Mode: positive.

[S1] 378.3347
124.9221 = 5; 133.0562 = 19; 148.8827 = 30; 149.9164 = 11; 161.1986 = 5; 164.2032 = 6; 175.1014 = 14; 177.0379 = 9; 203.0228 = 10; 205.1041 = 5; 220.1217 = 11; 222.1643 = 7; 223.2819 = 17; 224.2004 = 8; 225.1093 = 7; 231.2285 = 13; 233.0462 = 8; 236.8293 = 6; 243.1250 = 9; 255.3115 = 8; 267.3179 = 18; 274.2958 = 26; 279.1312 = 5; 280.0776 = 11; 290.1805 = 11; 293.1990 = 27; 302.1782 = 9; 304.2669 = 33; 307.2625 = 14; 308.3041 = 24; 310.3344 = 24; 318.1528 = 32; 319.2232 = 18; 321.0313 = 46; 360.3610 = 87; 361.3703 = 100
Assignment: Tentative composition C22H45NNaO2+. This ion alone may not settle the call. Much of the strong signal is not assigned to this ion. It comes off at 658 s.

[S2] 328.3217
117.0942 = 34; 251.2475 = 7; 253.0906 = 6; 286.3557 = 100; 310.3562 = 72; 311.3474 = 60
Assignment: Ion formula C20H42NO2+; adduct and structure open. This scan alone may not settle the call. Much of the strong signal is not assigned to this ion. It comes off at 658 s.

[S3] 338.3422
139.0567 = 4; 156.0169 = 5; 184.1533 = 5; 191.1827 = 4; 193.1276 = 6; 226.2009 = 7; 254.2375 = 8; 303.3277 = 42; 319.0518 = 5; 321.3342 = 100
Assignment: Tentative composition C22H44NO+. This scan alone may not settle the call. Much of the strong signal is not assigned to this ion. It comes off at 662 s.

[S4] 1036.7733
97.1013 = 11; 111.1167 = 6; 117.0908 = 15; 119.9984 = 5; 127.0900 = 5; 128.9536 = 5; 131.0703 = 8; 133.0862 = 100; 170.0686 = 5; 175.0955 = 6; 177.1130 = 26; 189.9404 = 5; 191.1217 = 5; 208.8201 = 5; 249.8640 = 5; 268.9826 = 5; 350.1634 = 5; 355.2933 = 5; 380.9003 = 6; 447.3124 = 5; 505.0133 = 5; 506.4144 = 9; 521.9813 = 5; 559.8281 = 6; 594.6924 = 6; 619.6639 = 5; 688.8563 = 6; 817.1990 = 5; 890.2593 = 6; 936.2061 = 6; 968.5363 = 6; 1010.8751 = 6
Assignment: Fragments with one fitting formula: 133.0862 C6H13O3+, 131.0703 C6H11O3+, 117.0908 C6H13O2+, 111.1167 C8H15+, 97.1013 C7H13+. It comes off at 664 s.

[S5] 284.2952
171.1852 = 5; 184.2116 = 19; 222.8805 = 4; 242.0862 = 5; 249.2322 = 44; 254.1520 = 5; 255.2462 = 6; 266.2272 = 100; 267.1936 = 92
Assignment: Ion formula C18H38NO+; adduct and structure open. Much of the strong signal is not assigned to this ion. It comes off at 667 s.

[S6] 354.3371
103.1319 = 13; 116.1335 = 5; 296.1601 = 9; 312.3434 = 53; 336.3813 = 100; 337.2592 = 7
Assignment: Ion formula C22H44NO2+; adduct and structure open. This scan alone may not settle the call. Much of the strong signal is not assigned to this ion. It comes off at 668 s.

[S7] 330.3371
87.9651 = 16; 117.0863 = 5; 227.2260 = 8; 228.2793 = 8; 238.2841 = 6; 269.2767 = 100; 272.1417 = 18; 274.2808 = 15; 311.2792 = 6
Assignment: Tentative composition C20H44NO2+. Much of the strong signal is not assigned to this ion. It comes off at 670 s.

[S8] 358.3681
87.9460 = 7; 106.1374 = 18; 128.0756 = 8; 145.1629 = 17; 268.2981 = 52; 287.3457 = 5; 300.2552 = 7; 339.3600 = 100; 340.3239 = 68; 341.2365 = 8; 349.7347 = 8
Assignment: Tentative composition C22H48NO2+. It comes off at 672 s.

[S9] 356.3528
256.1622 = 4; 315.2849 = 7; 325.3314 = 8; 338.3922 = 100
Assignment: Tentative composition C22H46NO2+. Much of the strong signal is not assigned to this ion. It comes off at 675 s.

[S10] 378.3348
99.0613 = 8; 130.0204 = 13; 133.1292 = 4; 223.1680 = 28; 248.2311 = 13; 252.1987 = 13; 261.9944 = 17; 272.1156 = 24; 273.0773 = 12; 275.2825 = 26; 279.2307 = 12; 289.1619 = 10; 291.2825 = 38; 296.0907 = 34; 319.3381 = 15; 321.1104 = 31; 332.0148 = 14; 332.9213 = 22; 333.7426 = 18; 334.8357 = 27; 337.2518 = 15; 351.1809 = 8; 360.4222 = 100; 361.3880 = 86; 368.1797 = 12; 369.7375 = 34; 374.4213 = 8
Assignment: Ion formula C22H45NNaO2+; adduct and structure open. This ion alone may not settle the call. Much of the strong signal is not assigned to this ion. It comes off at 679 s.

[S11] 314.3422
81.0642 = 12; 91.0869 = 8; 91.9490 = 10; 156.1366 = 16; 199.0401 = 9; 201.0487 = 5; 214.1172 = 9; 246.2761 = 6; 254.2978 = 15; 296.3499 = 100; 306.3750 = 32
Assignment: Tentative composition C20H44NO+. This scan alone may not settle the call. Much of the strong signal is not assigned to this ion. It comes off at 686 s.

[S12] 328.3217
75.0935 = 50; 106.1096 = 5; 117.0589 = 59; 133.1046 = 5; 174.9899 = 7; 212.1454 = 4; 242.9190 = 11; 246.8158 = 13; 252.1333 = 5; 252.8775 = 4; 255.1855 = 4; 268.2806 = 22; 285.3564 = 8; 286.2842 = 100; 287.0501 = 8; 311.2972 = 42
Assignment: Tentative composition C20H42NO2+. Much of the strong signal is not assigned to this ion. It comes off at 689 s.

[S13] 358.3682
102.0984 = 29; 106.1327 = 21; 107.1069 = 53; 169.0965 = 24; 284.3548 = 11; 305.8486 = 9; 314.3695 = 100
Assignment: Tentative composition C22H48NO2+. Much of the strong signal is not assigned to this ion. It comes off at 692 s.

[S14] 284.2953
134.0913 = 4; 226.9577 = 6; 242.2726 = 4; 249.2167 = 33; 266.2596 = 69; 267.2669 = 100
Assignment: Tentative composition C18H38NO+. This scan alone may not settle the call. It comes off at 693 s.

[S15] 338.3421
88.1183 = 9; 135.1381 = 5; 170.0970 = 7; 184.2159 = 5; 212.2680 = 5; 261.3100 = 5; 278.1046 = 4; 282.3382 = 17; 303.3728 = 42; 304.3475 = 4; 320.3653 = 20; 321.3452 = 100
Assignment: Tentative composition C22H44NO+. This ion alone may not settle the call. Much of the strong signal is not assigned to this ion. It comes off at 694 s.

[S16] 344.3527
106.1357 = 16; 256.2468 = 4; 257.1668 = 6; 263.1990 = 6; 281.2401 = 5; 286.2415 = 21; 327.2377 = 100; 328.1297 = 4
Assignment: Tentative composition C21H46NO2+. Much of the strong signal is not assigned to this ion. It comes off at 695 s.

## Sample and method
Species: Homo sapiens
Instrument: LTQ Orbitrap Velos
Study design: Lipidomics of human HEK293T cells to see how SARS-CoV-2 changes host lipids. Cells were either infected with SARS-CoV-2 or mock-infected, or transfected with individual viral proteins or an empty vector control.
Time: 48 h
Treatment: viral protein ORF3a plasmid
Strain: HEK293T
Material: cells
Study: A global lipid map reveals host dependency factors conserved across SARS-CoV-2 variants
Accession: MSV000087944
